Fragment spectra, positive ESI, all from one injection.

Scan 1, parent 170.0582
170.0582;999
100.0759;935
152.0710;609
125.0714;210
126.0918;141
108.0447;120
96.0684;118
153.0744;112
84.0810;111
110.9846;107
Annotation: Best ion formula, uncertain: C6H13KNO2+. This ion alone may not settle the call. Retention time: 0.3 min.

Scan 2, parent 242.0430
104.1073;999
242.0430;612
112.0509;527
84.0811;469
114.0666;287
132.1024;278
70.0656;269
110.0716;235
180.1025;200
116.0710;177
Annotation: Best ion formula, uncertain: C8H13KNO5+. This ion alone may not settle the call. Retention time: 0.3 min.

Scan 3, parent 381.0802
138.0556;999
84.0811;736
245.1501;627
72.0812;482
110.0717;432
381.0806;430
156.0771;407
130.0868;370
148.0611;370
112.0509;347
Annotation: Small ions: 156.0771 C6H10N3O2+, 148.0611 C5H10NO4+, 138.0556 C7H8NO2+, 130.0868 C6H12NO2+, 112.0509 C4H6N3O+, 110.0717 C5H8N3+, 84.0811 C5H10N+, 72.0812 C4H10N+. Commonly read as 110.0717 (histidine immonium), 84.0811 (lysine or pipecolate immonium), though other structures fit. No confident formula. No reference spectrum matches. Retention time: 0.3 min.

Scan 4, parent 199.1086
84.0810;999 (C5H10N+)
114.0666;832
129.1027;723 (C6H13N2O+)
116.0710;572 (C5H10NO2+)
140.1075;459 (C8H14NO+)
70.0655;452 (C4H8N+)
130.0868;409 (C6H12NO2+)
84.0447;230 (C4H6NO+)
86.0967;228 (C5H12N+)
142.0867;227 (C7H12NO2+)
Annotation: Best ion formula, uncertain: C9H15N2O3+. This ion alone may not settle the call. Retention time: 0.3 min.

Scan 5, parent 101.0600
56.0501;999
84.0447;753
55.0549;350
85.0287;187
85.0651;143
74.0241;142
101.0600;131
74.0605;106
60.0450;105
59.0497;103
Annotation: Precursor loses C2H2O to 59.0497, CH2O2 to 55.0549. Small ions: 85.0651 C5H9O+, 85.0287 C4H5O2+, 60.0450 C2H6NO+, 59.0497 C3H7O+, 56.0501 C3H6N+, 55.0549 C4H7+. No confident formula. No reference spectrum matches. Retention time: 0.3 min.

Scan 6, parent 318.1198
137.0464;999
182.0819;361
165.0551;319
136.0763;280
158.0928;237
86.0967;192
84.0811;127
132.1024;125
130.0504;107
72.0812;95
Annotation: Small ions: 158.0928 C6H12N3O2+, 137.0464 C5H5N4O+, 136.0763 C8H10NO+, 132.1024 C6H14NO2+, 130.0504 C5H8NO3+, 86.0967 C5H12N+, 84.0811 C5H10N+, 72.0812 C4H10N+. Commonly read as 136.0763 (tyrosine immonium), 86.0967 (leucine or isoleucine immonium), though other structures fit. Tentative formulas, best first: C14H24NO3S2+ (82% of fragment height). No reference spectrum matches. Retention time: 0.4 min.

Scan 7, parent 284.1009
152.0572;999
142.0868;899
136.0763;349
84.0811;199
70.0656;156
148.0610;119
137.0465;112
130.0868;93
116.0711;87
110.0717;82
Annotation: Small ions: 148.0610 C5H10NO4+, 142.0868 C7H12NO2+, 137.0465 C5H5N4O+, 136.0763 C8H10NO+, 130.0868 C6H12NO2+, 116.0711 C5H10NO2+, 110.0717 C5H8N3+, 84.0811 C5H10N+, 70.0656 C4H8N+. Commonly read as 136.0763 (tyrosine immonium), 84.0811 (lysine or pipecolate immonium), 70.0656 (proline immonium), though other structures fit. No confident formula. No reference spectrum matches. Retention time: 0.4 min.

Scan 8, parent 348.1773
86.0967;999 (C5H12N+)
173.1291;850 (C8H17N2O2+)
187.1448;785 (C9H19N2O2+)
201.1242;379 (C9H17N2O3+)
84.0811;203 (C5H10N+)
200.1402;166 (C9H18N3O2+)
215.1396;165 (C10H19N2O3+)
148.0609;163 (C5H10NO4+)
74.0604;155 (C3H8NO+)
101.0713;137 (C4H9N2O+)
Annotation: Likely formula C14H25N3O7 ([M+H]+, ion C14H26N3O7+). Retention time: 0.5 min.
Possible structures for C14H25N3O7 [M+H]+ (probability): 0.17 Leu-Ser-Glu, CC(C)CC(N)C(=O)NC(CO)C(=O)NC(CCC(=O)O)C(=O)O; 0.83 none of these

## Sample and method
Species: Homo sapiens
Instrument: Q Exactive
Preparation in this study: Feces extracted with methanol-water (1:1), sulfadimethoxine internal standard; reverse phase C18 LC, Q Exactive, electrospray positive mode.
Extract: methanol-water (1:1)
Material: feces
Material form: lyophilized
Method: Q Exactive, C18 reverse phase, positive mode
Treatment: omnivore diet
Dataset: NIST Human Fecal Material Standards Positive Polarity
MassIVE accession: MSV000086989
